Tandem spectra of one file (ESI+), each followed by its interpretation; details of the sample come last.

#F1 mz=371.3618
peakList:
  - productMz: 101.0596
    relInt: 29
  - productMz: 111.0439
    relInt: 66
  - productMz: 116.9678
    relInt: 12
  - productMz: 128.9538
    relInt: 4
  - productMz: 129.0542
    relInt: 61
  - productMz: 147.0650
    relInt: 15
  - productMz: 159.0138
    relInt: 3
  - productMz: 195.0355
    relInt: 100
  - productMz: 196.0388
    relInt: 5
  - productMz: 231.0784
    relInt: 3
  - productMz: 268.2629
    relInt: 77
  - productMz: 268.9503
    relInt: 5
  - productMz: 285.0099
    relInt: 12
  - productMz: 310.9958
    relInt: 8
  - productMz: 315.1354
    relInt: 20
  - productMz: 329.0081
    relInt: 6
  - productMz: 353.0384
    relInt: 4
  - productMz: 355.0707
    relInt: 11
Peaks explained: 268.2629 C17H34NO+, 111.0439 C6H7O2+, 101.0596 C5H9O2+. Ion formula probably C22H47N2O2+. Retention time: 12.5 min.

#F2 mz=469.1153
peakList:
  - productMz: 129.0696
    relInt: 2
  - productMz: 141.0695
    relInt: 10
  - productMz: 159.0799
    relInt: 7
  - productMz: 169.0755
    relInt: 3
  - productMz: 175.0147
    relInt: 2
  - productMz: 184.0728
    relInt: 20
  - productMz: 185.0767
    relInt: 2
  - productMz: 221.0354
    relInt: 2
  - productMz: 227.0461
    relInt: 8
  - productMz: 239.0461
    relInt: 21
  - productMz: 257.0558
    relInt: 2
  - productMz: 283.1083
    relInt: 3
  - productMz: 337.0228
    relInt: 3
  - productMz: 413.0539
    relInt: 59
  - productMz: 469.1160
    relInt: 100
Neutral losses: C4H8 to 413.0539. Small ions: 141.0695 C11H9+. Retention time: 12.0 min.

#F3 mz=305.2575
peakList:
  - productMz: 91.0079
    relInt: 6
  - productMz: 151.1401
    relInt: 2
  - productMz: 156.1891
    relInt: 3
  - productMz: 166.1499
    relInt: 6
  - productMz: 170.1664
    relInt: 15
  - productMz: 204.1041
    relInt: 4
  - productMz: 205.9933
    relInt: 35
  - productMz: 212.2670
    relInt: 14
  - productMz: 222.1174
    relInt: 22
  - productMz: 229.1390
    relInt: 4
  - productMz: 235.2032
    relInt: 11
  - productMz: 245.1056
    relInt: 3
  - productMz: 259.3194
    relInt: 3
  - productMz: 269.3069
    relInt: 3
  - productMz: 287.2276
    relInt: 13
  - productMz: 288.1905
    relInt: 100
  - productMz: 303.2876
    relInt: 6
Composition C19H33N2O+; not identified further. This scan alone may not settle the call. Retention time: 11.6 min.

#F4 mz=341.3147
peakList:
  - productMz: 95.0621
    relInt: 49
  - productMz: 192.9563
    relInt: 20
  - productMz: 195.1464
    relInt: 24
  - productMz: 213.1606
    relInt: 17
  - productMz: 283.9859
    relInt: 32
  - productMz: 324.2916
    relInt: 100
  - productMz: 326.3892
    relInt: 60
Ion formula probably C20H41N2O2+. Retention time: 12.6 min.

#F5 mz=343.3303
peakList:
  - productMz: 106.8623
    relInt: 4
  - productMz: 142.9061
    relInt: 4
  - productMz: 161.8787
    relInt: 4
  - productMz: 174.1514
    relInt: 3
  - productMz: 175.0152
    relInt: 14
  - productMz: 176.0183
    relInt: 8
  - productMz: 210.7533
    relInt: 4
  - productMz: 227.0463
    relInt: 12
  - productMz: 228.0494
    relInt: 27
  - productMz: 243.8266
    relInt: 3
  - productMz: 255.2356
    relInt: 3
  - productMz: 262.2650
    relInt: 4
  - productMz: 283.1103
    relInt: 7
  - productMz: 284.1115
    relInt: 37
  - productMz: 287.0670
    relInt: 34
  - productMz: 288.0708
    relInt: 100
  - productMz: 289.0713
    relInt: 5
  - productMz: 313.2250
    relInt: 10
Ion formula probably C20H43N2O2+. This scan alone may not settle the call. Much of the strong signal is not assigned to this ion. Retention time: 11.7 min.

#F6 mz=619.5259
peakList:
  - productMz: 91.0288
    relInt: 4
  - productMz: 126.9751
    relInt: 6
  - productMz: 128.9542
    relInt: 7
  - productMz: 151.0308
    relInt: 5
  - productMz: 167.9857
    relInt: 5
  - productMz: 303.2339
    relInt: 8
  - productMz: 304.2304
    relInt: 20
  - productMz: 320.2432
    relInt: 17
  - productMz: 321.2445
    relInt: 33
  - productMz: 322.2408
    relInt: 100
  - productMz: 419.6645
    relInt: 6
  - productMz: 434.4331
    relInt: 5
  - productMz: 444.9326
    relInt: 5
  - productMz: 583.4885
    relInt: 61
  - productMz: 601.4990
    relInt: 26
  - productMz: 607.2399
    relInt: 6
Ion formula probably C39H71O5+. This scan alone may not settle the call. Much of the strong signal is not assigned to this ion. Retention time: 13.2 min.

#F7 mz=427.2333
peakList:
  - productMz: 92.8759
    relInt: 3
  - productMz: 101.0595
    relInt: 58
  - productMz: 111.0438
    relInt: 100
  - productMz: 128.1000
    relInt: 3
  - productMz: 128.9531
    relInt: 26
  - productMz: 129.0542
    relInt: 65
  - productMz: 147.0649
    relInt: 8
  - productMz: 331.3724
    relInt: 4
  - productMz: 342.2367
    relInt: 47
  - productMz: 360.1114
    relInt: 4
Small ions: 147.0649 C6H11O4+, 129.0542 C6H9O3+, 111.0438 C6H7O2+, 101.0595 C5H9O2+. Retention time: 12.7 min.

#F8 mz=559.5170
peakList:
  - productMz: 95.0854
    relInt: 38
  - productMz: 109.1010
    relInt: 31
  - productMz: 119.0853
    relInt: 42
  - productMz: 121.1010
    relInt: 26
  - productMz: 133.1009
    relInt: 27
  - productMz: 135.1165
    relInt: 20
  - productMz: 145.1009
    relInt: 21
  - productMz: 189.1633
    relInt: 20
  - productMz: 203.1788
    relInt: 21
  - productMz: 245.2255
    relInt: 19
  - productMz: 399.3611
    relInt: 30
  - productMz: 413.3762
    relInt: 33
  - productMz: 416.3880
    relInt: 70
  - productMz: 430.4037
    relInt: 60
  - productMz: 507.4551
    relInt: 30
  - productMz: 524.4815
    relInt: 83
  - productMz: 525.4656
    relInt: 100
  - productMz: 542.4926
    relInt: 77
Ion formula probably C36H67N2O2+. Another ion of the same compound would help confirm this. (p = 0.85). Retention time: 12.6 min.

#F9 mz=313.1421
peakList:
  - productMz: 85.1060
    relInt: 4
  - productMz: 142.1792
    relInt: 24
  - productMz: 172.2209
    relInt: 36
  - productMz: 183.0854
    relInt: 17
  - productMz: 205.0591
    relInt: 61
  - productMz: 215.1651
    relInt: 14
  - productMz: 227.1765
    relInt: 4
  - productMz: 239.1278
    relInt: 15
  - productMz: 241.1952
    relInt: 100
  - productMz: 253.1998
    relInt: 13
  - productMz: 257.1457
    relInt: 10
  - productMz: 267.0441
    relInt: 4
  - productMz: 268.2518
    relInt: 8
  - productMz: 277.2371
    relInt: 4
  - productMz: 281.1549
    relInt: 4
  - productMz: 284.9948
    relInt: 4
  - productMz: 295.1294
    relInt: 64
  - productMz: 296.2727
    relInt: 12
Ion formula probably C19H21O4+. This scan alone may not settle the call. Retention time: 12.5 min.

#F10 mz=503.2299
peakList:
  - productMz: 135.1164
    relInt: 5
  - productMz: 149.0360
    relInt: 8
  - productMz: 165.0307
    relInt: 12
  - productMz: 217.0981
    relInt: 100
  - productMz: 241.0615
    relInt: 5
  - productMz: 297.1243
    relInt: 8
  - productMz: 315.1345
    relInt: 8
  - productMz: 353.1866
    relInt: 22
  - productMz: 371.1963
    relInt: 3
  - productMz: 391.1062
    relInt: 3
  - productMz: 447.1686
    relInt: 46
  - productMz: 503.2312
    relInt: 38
Ranked ion formulas (unconfirmed): C24H41O7P2+ 0.81. Top candidate: [M+H]+ of C24H40O7P2. If C24H41O7P2+: main product ions: 447.1686 C20H33O7P2+, 353.1866 C19H30O4P+, 217.0981 C10H18O3P+. Neutral losses: C4H8 to 447.1686. Retention time: 12.2 min.

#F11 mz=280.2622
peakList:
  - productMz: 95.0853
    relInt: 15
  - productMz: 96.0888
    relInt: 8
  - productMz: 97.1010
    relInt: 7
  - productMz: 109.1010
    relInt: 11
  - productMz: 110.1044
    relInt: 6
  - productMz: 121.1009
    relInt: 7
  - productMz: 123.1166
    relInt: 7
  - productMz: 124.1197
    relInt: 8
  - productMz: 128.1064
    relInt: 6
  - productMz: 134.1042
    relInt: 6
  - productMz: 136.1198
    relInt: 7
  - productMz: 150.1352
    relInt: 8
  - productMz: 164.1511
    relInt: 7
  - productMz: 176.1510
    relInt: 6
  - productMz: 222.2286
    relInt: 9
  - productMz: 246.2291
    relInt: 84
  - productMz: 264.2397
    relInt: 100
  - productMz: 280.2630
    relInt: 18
Composition C18H34NO+; not identified further. This scan alone may not settle the call. Much of the strong signal is not assigned to this ion. Retention time: 12.6 min.

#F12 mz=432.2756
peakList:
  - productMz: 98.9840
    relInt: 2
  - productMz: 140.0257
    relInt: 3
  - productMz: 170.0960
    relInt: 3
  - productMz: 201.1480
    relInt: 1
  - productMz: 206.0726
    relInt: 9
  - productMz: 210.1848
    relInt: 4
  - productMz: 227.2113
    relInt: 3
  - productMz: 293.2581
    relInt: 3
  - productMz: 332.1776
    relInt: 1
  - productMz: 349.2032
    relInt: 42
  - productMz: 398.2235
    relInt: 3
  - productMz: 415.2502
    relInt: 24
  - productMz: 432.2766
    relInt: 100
Ranked ion formulas (unconfirmed): C25H39ClN3O+ 0.76. Top candidate: [M+H]+ of C25H38ClN3O. If C25H39ClN3O+: peaks explained: 415.2502 C25H36ClN2O+, 349.2032 C20H30ClN2O+, 210.1848 C13H24NO+, 206.0726 C12H13ClN+, 170.0960 C12H12N+, 140.0257 C7H7ClN+. Neutral losses: NH3 to 415.2502. Retention time: 11.9 min.

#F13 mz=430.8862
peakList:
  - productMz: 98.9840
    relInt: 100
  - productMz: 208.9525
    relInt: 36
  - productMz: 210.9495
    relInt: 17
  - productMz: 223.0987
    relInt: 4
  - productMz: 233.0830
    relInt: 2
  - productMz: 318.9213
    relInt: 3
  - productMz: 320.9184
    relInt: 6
Reads as inorganic or metal-containing ion. (p = 0.80). Retention time: 13.0 min.

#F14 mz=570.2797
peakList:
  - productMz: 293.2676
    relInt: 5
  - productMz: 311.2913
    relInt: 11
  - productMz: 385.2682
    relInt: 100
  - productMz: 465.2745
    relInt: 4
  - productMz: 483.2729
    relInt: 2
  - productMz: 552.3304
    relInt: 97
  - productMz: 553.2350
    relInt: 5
Composition C28H45NO9P+; not identified further. This scan alone may not settle the call. Much of the strong signal is not assigned to this ion. Retention time: 12.7 min.

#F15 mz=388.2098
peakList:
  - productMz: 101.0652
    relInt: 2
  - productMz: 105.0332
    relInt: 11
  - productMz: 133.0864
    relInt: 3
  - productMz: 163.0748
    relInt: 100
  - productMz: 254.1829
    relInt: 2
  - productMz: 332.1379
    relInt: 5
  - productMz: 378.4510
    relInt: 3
Assigned ions: 163.0748 C10H11O2+, 105.0332 C7H5O+. Ion formula probably C22H30NO5+. (p = 0.74). Retention time: 11.7 min.

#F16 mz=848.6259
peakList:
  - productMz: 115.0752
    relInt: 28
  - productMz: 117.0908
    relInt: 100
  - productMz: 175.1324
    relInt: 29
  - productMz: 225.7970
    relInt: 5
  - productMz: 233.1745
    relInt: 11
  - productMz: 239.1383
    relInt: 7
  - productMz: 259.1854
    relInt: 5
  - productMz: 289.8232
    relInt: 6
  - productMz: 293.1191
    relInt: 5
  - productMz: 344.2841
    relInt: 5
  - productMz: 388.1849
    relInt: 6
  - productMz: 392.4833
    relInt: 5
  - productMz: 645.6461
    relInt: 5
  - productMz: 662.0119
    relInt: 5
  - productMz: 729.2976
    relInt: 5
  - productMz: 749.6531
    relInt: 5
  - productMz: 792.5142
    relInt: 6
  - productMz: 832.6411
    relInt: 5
[M+NH4]+ of C42H86O15; best candidate, uncertain: CC(O)COC(C)COC(C)COC(C)COC(C)COC(C)COC(C)COC(C)COC(C)COC(C)COC(C)COC(C)COC(C)COC(C)CO. Class: Organooxygen compounds. This scan alone may not settle the call. (p = 0.66). Retention time: 12.5 min.
Chance of each structure for C42H86O15 [M+NH4]+: 66% CC(O)COC(C)COC(C)COC(C)COC(C)COC(C)COC(C)COC(C)COC(C)COC(C)COC(C)COC(C)COC(C)COC(C)CO | 4% OCCCOCCCOCCCOCCCOCCCOCCCOCCCOCCCOCCCOCCCOCCCOCCCOCCCOCCCO | 30% none of these

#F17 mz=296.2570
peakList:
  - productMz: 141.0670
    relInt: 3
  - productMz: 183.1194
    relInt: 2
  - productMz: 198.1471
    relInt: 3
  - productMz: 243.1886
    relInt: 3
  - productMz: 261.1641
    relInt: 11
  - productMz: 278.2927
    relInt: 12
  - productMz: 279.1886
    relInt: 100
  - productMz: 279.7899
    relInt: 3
Ion formula probably C18H34NO2+. Another ion of the same compound would help confirm this. Much of the strong signal is not assigned to this ion. Retention time: 12.8 min.

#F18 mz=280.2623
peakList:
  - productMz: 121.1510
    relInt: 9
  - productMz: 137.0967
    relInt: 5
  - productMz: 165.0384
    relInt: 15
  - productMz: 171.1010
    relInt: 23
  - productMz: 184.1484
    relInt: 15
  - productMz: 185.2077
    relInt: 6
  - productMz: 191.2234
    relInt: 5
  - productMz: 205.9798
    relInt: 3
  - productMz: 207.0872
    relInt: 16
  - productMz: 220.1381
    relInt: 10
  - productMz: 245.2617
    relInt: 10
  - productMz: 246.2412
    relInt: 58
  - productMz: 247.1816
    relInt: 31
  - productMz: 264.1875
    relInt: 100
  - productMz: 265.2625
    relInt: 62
Composition C18H34NO+; not identified further. This scan alone may not settle the call. Much of the strong signal is not assigned to this ion. Retention time: 13.8 min.

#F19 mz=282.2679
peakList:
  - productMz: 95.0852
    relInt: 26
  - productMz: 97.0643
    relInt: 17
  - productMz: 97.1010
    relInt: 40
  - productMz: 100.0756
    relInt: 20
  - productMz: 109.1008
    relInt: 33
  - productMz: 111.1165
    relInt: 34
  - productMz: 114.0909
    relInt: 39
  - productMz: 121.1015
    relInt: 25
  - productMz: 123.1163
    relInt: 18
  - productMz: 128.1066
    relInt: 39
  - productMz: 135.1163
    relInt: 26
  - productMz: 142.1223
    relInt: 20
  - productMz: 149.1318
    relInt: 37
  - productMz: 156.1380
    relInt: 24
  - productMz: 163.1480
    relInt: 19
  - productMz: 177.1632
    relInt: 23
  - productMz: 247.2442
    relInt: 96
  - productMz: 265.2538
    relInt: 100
Unassigned. Retention time: 12.1 min.

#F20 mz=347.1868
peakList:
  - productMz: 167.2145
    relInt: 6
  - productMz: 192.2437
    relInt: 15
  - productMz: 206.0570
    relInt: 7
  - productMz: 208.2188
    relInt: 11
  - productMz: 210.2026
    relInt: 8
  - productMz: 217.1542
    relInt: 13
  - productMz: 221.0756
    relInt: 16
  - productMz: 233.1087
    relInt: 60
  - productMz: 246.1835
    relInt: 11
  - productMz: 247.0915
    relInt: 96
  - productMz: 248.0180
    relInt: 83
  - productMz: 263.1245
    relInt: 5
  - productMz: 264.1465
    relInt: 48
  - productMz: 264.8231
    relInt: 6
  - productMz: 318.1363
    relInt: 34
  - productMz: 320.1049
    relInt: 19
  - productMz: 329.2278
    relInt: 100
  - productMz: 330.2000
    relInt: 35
Composition C20H28ClN2O+; not identified further. This scan alone may not settle the call. Much of the strong signal is not assigned to this ion. Retention time: 11.8 min.

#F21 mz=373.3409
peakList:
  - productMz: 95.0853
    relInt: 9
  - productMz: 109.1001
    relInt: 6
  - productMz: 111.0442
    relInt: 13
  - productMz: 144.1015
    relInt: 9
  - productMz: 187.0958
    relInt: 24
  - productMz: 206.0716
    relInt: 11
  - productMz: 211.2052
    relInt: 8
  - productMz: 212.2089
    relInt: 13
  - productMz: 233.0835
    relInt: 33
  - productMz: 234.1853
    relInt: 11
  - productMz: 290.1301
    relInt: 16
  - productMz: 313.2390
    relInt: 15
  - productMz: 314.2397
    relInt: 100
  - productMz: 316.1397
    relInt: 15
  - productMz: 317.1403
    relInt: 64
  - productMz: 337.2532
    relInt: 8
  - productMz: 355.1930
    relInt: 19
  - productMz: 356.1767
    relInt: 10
Small ions: 144.1015 C7H14NO2+, 111.0442 C6H7O2+, 95.0853 C7H11+. Retention time: 12.2 min.

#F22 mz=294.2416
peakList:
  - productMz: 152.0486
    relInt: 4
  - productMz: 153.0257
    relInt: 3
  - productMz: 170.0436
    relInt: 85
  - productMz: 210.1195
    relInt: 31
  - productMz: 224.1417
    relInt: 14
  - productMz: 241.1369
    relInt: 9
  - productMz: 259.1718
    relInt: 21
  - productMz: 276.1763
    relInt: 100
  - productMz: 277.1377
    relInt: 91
Composition C18H32NO2+; not identified further. This scan alone may not settle the call. Much of the strong signal is not assigned to this ion. Retention time: 11.9 min.

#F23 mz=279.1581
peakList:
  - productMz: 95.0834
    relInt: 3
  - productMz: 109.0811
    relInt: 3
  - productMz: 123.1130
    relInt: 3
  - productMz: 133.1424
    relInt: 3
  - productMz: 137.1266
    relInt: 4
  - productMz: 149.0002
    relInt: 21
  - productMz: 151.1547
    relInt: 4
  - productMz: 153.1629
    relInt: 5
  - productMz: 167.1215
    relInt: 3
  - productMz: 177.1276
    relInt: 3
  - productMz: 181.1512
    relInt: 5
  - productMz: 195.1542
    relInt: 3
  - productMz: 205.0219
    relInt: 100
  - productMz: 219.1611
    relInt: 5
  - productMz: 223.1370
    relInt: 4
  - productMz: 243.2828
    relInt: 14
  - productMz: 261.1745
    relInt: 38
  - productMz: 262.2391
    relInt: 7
Composition C16H23O4+; not identified further. This scan alone may not settle the call. Much of the strong signal is not assigned to this ion. Retention time: 13.4 min.

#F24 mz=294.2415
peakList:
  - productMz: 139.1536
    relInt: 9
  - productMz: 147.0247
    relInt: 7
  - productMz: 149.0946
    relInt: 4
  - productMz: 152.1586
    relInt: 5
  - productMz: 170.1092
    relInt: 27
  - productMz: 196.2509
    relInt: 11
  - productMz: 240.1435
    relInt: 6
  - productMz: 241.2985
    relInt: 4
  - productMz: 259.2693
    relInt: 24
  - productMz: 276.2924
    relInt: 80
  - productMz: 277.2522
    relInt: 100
Composition C18H32NO2+; not identified further. This scan alone may not settle the call. Much of the strong signal is not assigned to this ion. Retention time: 13.0 min.

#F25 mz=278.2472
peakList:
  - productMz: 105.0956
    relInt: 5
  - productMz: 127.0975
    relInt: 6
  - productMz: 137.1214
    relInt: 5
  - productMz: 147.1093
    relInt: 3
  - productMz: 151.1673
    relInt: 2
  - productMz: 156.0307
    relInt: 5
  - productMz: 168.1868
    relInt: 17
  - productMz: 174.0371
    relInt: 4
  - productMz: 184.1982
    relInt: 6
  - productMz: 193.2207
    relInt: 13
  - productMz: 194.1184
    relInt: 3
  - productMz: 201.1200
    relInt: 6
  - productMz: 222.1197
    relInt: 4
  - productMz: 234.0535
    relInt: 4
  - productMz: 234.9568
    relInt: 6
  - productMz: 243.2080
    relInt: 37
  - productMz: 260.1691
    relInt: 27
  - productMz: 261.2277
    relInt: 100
Composition C18H32NO+; not identified further. This scan alone may not settle the call. Much of the strong signal is not assigned to this ion. Retention time: 12.4 min.

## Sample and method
Organism or sample type: Mus musculus
Acquired on: LTQ Orbitrap Velos
Run details: time: 6 days; material: brain cortex; method: LC-MS/MS lipidomics, positive mode, C18 150 mm; strain: C57BL/6J; extract: MPLEx chloroform/methanol, lipid phase; treatment: West Nile virus E218A mutant
Data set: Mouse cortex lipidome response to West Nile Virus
Tags: omics, lipidomics, WNV
MassIVE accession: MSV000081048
